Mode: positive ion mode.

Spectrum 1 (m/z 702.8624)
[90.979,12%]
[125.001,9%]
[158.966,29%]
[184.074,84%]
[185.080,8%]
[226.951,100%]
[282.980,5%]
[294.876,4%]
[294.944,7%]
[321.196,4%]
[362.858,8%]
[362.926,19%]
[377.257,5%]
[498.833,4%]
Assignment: Reads as salt cluster ion (C7H14O21P2Na9+). A better scan would help confirm this. Estimated probability 0.61. RT = 410 s

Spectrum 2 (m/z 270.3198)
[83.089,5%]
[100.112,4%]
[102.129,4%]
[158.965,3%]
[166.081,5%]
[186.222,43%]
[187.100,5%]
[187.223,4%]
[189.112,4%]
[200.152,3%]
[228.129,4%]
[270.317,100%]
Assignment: Formula: undetermined. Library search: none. RT = 411 s

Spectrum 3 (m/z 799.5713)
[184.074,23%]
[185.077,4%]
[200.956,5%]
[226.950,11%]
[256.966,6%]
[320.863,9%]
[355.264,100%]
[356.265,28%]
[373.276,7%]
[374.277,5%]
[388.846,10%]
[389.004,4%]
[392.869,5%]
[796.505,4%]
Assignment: Best ion formula, uncertain: C48H79O9+. A better scan would help confirm this. Estimated probability 0.72. RT = 412 s.
Annotated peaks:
  m/z 373.276 C24H37O3+
  m/z 355.264 C24H35O2+
  m/z 184.074 C9H12O4+•
Ranked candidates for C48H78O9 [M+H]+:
  CC(CCC(=O)OC1CCC2(C)C(C1)CC(O)C1C2CC(O)C2(C)C(C(C)CCC(=O)O)CCC12)C1CCC2C3C(O)CC4CC(O)CCC4(C)C3CC(O)C12C, p=0.14
  something else, p=0.86

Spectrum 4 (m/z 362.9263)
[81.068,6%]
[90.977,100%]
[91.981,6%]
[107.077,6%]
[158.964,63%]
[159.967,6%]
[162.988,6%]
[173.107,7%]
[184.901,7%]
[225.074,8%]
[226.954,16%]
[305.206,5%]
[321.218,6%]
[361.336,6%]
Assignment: Likely inorganic or metal-containing ion. Estimated probability 0.80. RT = 413 s

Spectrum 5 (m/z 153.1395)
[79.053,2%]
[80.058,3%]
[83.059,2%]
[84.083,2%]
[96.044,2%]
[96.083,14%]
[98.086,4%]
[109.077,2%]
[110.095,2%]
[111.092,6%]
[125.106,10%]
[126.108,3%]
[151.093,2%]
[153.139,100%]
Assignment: Best ion formula, uncertain: C9H17N2+. A better scan would help confirm this. RT = 413 s

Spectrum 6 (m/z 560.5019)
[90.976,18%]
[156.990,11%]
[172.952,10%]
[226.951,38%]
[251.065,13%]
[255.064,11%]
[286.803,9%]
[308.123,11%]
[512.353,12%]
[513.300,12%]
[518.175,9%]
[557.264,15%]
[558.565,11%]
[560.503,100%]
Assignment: Ion formula C34H67NNaO3+; adduct and structure open. Another ion of the same compound would help confirm this. RT = 413 s

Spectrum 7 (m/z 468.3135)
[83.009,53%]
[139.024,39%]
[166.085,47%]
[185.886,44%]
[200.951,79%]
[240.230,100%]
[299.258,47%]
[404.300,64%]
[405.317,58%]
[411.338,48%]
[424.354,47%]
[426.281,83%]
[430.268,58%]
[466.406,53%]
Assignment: Best ion formula, uncertain: C29H42NO4+. A better scan would help confirm this. Much of the strong signal is not assigned to this ion. RT = 414 s

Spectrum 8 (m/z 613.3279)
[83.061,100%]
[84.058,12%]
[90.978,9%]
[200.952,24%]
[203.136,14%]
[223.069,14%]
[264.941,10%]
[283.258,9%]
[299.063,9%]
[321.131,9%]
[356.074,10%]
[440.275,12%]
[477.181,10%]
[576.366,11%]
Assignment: Best ion formula, uncertain: C34H37N12+. A better scan would help confirm this. Estimated probability 0.75. RT = 415 s.
Annotated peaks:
  m/z 83.061 C4H7N2+

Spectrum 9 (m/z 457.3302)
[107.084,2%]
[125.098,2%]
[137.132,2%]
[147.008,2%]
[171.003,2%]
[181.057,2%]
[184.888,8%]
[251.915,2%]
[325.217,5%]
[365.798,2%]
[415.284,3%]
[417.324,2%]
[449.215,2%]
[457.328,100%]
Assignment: Best ion formula, uncertain: C27H46NaO4+. Another ion of the same compound would help confirm this. RT = 416 s

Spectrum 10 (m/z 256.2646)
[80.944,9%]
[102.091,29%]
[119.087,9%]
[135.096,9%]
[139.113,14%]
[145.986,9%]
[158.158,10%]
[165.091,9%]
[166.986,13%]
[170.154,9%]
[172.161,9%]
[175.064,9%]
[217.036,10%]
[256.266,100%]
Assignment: Ion formula C16H34NO+; adduct and structure open. A better scan would help confirm this. RT = 416 s

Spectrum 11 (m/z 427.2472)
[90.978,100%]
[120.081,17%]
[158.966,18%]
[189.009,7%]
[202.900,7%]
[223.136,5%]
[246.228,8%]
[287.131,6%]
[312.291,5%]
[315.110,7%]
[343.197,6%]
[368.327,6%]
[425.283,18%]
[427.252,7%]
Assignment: By mass alone: 120.081 C8H10N+. Formula: undetermined. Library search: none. RT = 417 s

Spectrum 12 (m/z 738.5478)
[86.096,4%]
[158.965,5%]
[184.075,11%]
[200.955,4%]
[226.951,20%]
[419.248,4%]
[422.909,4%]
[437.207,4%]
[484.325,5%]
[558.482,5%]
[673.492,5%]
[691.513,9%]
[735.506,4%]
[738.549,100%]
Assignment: Best ion formula, uncertain: C42H77NO7P+. A better scan would help confirm this. RT = 418 s

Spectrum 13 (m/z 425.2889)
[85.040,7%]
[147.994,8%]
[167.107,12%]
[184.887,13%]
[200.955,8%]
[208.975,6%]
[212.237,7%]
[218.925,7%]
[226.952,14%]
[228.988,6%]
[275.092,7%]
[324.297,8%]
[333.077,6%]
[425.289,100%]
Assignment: Best ion formula, uncertain: C22H42NaO6+. A better scan would help confirm this. RT = 418 s

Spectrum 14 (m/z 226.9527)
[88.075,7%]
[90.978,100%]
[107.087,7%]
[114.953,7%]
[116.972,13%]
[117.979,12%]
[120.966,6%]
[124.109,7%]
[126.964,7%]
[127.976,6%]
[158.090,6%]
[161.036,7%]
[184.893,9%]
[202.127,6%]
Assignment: Reads as salt cluster ion (C3H3O6Na4+). A better scan would help confirm this. Estimated probability 0.95. RT = 418 s

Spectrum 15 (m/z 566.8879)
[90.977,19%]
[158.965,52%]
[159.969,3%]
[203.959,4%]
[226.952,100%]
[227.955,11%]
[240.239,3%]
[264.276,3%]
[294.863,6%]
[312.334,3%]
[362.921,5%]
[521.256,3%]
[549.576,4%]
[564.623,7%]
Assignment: Likely inorganic or metal-containing ion. Estimated probability 0.80. RT = 419 s

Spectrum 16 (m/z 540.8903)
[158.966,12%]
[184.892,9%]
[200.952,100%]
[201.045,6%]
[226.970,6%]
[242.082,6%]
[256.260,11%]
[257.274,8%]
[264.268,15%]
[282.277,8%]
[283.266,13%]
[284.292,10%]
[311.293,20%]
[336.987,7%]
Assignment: Likely inorganic or metal-containing ion. A better scan would help confirm this. Estimated probability 0.63. RT = 420 s

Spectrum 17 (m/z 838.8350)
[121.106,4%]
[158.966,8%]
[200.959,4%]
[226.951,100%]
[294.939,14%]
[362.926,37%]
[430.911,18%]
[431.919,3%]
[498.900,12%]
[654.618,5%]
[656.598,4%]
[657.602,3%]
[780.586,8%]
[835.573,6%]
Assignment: Reads as salt cluster ion (C12H12O24Na13+). Estimated probability 0.71. RT = 420 s

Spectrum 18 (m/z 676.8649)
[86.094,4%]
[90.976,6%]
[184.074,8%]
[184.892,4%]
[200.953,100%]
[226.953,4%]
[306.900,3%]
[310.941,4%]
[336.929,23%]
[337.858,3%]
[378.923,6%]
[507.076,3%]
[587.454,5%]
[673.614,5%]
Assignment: Likely inorganic or metal-containing ion. A better scan would help confirm this. Estimated probability 0.78. RT = 420 s

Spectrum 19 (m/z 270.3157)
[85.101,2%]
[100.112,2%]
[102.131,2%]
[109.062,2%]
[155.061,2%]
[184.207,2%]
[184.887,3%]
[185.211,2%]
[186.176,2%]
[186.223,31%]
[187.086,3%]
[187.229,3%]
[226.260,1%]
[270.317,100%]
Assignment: Ion formula C18H40N+; adduct and structure open. A better scan would help confirm this. Estimated probability 0.97. RT = 421 s.
Annotated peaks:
  m/z 270.317 C18H40N+ (precursor)
  m/z 186.223 C12H28N+
  m/z 184.207 C12H26N+
  m/z 100.112 C6H14N+
  m/z 85.101 C6H13+

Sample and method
Source: Enterococcus faecium
MS platform: maXis
Sample metadata: time: 72 h anaerobic incubation; strain: Enterococcus faecium ERV102; extract: methanol; material: bacterial culture; medium: fecal culture medium with bile salts; method: polar C18 reverse phase, positive ESI, maXis Q-ToF
Project: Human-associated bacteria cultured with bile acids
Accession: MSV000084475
